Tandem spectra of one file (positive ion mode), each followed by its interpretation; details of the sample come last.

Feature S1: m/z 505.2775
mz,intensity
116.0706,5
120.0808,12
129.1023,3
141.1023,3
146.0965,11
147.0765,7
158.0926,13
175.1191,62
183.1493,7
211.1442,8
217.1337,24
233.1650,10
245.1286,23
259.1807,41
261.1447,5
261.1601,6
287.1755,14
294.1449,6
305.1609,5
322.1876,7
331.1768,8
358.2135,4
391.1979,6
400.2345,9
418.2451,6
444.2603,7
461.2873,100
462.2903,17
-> Fragment formulas: 461.2873 C23H37N6O4+, 175.1191 C6H15N4O2+. Tentative composition C24H37N6O6+. Observed at 165 s.

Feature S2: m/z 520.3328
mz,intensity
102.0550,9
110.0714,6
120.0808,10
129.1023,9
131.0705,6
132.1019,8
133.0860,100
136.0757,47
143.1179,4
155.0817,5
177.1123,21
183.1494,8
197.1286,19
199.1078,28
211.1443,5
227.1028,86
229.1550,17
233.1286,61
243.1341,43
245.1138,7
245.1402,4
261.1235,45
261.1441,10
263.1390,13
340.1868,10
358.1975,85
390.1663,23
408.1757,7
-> Assigned ions: 177.1123 C8H17O4+, 133.0860 C6H13O3+, 131.0705 C6H11O3+. The ion is C22H50NO12+. Much of the strong signal is not assigned to this ion. Observed at 165 s.

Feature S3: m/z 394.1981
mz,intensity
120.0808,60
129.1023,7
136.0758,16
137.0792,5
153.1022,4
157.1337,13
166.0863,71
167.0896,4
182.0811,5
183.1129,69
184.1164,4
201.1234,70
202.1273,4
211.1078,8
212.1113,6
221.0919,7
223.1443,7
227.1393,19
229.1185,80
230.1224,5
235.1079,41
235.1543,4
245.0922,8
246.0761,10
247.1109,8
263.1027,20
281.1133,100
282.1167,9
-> [M+H]+ of C19H27N3O6; a weak lead is Leu-Asp-Phe, CC(C)CC(N)C(=O)NC(CC(=O)O)C(=O)NC(Cc1ccccc1)C(=O)O or something close to it. Observed at 165 s.

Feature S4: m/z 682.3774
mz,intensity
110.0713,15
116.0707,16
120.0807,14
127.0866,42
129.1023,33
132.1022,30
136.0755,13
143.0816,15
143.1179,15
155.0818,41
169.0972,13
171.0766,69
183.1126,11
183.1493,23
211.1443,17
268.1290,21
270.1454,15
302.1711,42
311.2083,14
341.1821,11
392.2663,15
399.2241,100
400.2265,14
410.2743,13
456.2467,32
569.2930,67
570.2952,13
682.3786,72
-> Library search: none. No formula scored well. Small ions: 171.0766 C7H11N2O3+, 155.0818 C7H11N2O2+, 143.1179 C7H15N2O+, 143.0816 C6H11N2O2+, 132.1022 C6H14NO2+, 127.0866 C6H11N2O+, 116.0707 C5H10NO2+, 110.0713 C5H8N3+. Possible markers: 110.0713 (histidine immonium). Observed at 165 s.

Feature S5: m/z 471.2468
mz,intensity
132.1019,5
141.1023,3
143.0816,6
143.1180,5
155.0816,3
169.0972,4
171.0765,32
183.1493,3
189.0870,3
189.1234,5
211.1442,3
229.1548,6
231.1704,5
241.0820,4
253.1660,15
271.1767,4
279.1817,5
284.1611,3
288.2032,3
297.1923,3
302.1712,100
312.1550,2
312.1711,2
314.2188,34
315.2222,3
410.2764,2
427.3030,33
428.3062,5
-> Tentative composition C21H35N4O8+. A better scan would help confirm this. Observed at 169 s.

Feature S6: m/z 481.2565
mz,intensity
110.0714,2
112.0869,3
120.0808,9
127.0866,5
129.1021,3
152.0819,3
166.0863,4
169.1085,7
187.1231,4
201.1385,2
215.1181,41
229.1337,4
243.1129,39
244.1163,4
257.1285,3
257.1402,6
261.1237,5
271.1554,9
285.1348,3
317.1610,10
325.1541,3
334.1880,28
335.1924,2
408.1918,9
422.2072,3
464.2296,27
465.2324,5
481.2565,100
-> Tentative composition C25H33N6O4+. Observed at 169 s.

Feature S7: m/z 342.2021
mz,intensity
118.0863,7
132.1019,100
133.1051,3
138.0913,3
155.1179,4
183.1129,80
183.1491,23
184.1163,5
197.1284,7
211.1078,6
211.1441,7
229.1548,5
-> Assigned ions: 211.1441 C11H19N2O2+, 183.1491 C10H19N2O+, 183.1129 C9H15N2O2+, 132.1019 C6H14NO2+. Likely formula C16H27N3O5 ([M+H]+, ion C16H28N3O5+). Observed at 169 s.

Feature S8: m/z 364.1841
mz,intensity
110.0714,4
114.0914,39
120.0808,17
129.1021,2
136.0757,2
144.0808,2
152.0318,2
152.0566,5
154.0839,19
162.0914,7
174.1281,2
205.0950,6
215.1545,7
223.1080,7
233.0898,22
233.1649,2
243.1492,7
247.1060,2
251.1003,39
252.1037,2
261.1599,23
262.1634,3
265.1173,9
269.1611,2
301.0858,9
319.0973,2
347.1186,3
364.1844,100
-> Likely formula C16H27N3O5 ([M+Na]+, ion C16H27N3NaO5+). A better scan would help confirm this. Observed at 170 s.

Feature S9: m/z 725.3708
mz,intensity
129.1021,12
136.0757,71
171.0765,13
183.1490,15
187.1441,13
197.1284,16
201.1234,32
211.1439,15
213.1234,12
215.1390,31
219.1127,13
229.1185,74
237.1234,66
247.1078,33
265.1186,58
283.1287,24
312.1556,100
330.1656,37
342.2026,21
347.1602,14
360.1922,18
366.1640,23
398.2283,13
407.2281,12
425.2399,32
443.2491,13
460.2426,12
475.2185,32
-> Fragment formulas: 312.1556 C14H22N3O5+, 229.1185 C10H17N2O4+. Tentative composition C33H53N6O12+. Observed at 170 s.
Structure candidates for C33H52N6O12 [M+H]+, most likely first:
  CCC(C)C(NC(=O)C(N)C(C)O)C(=O)NC(C(=O)NC(Cc1ccc(O)cc1)C(=O)NC(CC(=O)O)C(=O)NC(CC(C)C)C(=O)O)C(C)O, p=38%
  none of these, p=62%

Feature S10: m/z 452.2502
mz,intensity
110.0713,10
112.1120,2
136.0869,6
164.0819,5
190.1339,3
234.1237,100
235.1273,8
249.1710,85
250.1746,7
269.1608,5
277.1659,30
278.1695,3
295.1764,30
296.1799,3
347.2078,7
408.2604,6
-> Tentative composition C21H34N5O6+. Observed at 171 s.

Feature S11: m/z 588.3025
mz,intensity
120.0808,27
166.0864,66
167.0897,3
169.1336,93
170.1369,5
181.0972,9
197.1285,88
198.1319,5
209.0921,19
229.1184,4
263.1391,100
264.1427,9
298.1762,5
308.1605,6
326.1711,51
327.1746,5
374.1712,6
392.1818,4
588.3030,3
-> Assigned ions: 263.1391 C14H19N2O3+, 169.1336 C9H17N2O+. [M+H]+ of C29H41N5O8; probably CC(C)C(NC(=O)C1CCCN1)C(=O)NC(CCC(=O)O)C(=O)N1CCCC1C(=O)NC(Cc1ccccc1)C(=O)O or a near isomer. Class: Polypeptides. Observed at 171 s.
Structure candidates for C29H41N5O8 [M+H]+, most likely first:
  CC(C)C(NC(=O)C1CCCN1)C(=O)NC(CCC(=O)O)C(=O)N1CCCC1C(=O)NC(Cc1ccccc1)C(=O)O, p=80%
  none of these, p=20%

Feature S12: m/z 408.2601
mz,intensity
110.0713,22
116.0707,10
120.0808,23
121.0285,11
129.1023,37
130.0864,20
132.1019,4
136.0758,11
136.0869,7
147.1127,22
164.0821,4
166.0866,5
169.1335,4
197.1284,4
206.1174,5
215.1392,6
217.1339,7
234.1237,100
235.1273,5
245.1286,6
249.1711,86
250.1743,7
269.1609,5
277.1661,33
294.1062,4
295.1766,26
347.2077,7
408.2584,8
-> Likely formula C20H33N5O4 ([M+H]+, ion C20H34N5O4+). Observed at 172 s.

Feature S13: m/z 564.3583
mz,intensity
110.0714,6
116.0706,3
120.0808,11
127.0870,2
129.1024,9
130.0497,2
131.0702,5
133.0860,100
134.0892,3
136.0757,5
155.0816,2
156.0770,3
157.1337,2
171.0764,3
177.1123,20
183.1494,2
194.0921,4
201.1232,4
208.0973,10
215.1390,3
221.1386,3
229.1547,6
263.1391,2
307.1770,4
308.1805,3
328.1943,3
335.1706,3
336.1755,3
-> Likely dodecaethylene glycol, OCCOCCOCCOCCOCCOCCOCCOCCOCCOCCOCCOCCO (C24H50O13, [M+NH4]+). Class: Organooxygen compounds. Observed at 172 s.
Structure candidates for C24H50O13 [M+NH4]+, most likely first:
  dodecaethylene glycol, OCCOCCOCCOCCOCCOCCOCCOCCOCCOCCOCCOCCO, p=82%
  none of these, p=18%

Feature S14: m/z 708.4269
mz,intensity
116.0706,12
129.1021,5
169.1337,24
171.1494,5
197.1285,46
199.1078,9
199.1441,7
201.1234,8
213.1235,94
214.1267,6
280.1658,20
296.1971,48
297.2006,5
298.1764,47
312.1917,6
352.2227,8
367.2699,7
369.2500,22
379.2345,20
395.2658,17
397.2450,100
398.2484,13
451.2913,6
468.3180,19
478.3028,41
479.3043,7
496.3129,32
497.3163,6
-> [M+H]+ of C34H57N7O9; probably CC(C)C(NC(=O)C(NC(=O)C1CCCN1C(=O)C(N)C(C)O)C(C)C)C(=O)NC(C(=O)N1CCCC1C(=O)N1CCCC1C(=O)O)C(C)C or a near isomer. Class: Polypeptides. Observed at 172 s.
Structure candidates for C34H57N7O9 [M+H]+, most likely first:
  CC(C)C(NC(=O)C(NC(=O)C1CCCN1C(=O)C(N)C(C)O)C(C)C)C(=O)NC(C(=O)N1CCCC1C(=O)N1CCCC1C(=O)O)C(C)C, p=80%
  none of these, p=20%

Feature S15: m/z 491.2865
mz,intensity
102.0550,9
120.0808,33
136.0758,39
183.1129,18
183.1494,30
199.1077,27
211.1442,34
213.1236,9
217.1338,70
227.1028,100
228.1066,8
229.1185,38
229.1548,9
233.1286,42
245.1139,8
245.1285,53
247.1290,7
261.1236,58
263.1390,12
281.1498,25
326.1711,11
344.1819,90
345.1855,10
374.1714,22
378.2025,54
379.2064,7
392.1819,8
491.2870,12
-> Main product ions: 378.2025 C19H28N3O5+, 344.1819 C15H26N3O6+, 261.1236 C14H17N2O3+, 245.1285 C14H17N2O2+, 227.1028 C10H15N2O4+, 217.1338 C13H17N2O+. Likely formula C25H38N4O6 ([M+H]+, ion C25H39N4O6+). Observed at 174 s.

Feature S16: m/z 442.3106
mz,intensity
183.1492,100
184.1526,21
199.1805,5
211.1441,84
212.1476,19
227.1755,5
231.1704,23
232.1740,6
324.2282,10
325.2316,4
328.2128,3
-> Tentative composition C22H41N4O5+. The selected precursor is its M+1 isotope peak. Observed at 175 s.

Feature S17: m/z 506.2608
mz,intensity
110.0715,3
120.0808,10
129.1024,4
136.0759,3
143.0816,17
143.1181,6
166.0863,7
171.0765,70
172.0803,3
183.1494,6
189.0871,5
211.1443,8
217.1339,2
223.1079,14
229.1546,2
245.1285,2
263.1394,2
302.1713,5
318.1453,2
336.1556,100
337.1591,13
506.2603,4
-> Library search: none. Formula candidates: C24H36N5O7+ (97% of fragment height). Small ions: 171.0765 C7H11N2O3+, 143.1181 C7H15N2O+, 143.0816 C6H11N2O2+. Observed at 178 s.

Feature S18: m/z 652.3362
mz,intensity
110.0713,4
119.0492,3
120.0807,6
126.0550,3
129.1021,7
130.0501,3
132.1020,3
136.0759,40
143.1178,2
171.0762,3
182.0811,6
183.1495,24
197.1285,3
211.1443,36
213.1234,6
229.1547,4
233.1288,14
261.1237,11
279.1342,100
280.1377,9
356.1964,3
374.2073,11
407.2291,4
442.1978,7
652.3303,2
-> [M+H]+ of C34H45N5O8; a weak lead is CC(C)CC(N)C(=O)N1CCCC1C(=O)NC(Cc1ccc(O)cc1)C(=O)N1CCCC1C(=O)NC(Cc1ccc(O)cc1)C(=O)O or something close to it. Observed at 179 s.
Structure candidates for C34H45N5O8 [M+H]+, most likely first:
  CC(C)CC(N)C(=O)N1CCCC1C(=O)NC(Cc1ccc(O)cc1)C(=O)N1CCCC1C(=O)NC(Cc1ccc(O)cc1)C(=O)O, p=24%
  CCC(C)C(N)C(=O)N1CCCC1C(=O)NC(Cc1ccc(O)cc1)C(=O)N1CCCC1C(=O)NC(Cc1ccc(O)cc1)C(=O)O (in silico), p=4%
  none of these, p=72%

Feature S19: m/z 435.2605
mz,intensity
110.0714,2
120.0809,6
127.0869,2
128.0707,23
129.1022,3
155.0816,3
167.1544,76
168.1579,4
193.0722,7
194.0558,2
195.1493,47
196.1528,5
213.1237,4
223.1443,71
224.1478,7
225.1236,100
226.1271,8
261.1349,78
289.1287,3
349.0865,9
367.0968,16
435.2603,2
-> Likely formula C22H34N4O5 ([M+H]+, ion C22H35N4O5+). Observed at 181 s.

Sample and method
Organism or sample type: Pseudomonas sp. OV184
Instrument: Q Exactive
Study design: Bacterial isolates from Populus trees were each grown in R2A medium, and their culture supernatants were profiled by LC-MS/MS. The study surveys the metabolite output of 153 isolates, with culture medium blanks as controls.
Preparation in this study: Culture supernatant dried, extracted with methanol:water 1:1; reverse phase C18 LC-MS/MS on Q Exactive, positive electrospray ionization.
Strain: Pseudomonas sp. OV184
Material: culture supernatant
Method: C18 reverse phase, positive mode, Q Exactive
Extract: methanol-water (1:1)
Medium: R2A
Title: Populus trees 153 microbial isolates
